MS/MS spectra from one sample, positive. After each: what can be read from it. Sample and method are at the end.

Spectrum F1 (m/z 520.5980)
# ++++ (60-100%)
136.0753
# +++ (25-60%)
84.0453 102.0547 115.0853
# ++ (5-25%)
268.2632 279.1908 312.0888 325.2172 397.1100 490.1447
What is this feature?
Fragments with one fitting formula: 115.0853 C5H11N2O+, 102.0547 C4H8NO2+, 84.0453 C4H6NO+. Possible markers: 84.0453 (glutamate or glutamine fragment). RT 385 s.

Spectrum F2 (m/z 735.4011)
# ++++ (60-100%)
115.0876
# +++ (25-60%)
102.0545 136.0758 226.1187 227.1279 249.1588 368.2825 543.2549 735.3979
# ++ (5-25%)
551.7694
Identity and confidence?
Fragments with one fitting formula: 115.0876 C5H11N2O+, 102.0545 C4H8NO2+. RT 388 s.

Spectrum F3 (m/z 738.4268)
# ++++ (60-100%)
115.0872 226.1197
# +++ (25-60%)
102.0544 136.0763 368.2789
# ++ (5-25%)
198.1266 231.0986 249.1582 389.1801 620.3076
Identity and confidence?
Fragments with one fitting formula: 115.0872 C5H11N2O+, 102.0544 C4H8NO2+. RT 391 s.

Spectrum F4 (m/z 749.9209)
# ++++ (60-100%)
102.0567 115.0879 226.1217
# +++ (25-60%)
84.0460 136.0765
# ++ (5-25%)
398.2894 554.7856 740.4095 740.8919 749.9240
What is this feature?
Fragments with one fitting formula: 115.0879 C5H11N2O+, 102.0567 C4H8NO2+, 84.0460 C4H6NO+. Possible markers: 84.0460 (glutamate or glutamine fragment). RT 392 s.

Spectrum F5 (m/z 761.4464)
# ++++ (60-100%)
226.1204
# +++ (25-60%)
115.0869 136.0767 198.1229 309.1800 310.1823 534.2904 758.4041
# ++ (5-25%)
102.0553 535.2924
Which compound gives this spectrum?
Fragments with one fitting formula: 115.0869 C5H11N2O+, 102.0553 C4H8NO2+. RT 393 s.

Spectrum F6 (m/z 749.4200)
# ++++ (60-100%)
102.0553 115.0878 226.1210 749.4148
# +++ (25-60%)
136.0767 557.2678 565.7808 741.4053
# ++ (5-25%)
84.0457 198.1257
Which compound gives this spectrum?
Fragments with one fitting formula: 115.0878 C5H11N2O+, 102.0553 C4H8NO2+, 84.0457 C4H6NO+. Possible markers: 84.0457 (glutamate or glutamine fragment). RT 394 s.

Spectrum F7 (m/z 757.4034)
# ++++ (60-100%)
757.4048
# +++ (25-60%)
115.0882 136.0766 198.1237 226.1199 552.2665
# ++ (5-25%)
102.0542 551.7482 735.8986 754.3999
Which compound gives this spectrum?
Fragments with one fitting formula: 115.0882 C5H11N2O+, 102.0542 C4H8NO2+. RT 396 s.

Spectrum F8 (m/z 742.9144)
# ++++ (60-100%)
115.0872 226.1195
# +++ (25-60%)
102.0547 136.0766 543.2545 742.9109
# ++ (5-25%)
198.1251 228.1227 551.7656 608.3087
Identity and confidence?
Fragments with one fitting formula: 115.0872 C5H11N2O+, 102.0547 C4H8NO2+. RT 397 s.

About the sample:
Source given for the study: environmental samples
Instrument: maXis
Preparation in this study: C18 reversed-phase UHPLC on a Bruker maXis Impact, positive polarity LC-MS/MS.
Material: bacterial isolate
Setting: cave
Title: Cave Bacteria Metabolic Profiling
Tags: Cave Bacteria
